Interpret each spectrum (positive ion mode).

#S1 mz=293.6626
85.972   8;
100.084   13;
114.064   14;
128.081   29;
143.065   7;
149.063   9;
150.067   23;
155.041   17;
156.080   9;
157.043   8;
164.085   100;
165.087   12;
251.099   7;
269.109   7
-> No formula scored well. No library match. tR 23 s.

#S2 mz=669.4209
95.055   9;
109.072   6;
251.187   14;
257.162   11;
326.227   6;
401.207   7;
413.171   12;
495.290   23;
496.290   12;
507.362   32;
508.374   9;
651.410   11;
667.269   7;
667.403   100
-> Precursor loses H2O to 651.410. No formula scored well. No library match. tR 233 s.

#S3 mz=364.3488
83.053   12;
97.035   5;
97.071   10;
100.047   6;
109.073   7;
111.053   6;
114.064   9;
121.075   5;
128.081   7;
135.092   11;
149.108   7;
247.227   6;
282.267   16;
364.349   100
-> Small ions: 149.108 C9H13N2+. No formula scored well. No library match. tR 344 s.

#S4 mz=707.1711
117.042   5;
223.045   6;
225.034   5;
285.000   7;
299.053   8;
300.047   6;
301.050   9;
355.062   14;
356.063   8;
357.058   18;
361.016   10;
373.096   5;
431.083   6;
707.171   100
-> No formula scored well. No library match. tR 374 s.

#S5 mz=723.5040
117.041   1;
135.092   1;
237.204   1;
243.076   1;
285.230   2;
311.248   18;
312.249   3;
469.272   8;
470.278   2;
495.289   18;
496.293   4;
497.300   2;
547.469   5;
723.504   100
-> Precursor loses C6H8O6 to 547.469. Small ions: 135.092 C8H11N2+. No formula scored well. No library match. tR 408 s.

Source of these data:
Organism or sample type: Moorena bouillonii
Mass spectrometer: impact HD
Study design: Crude extracts of field-collected -cultured Moorena bouillonii and related Lyngbya cyanobacteria from many tropical sites were profiled by LC-MS/MS for molecular networking. Samples include QC and analysis blanks; sites include shrimp-associated and non-associated collections.
Shrimp association: shrimp
Latitude and longitude as deposited: 13.44 N, 144.64 E
Setting: Guam
Extract: dichloromethane-methanol (2:1)
Material: cyanobacterial biomass
Data set: Moorena bouillonii extracts
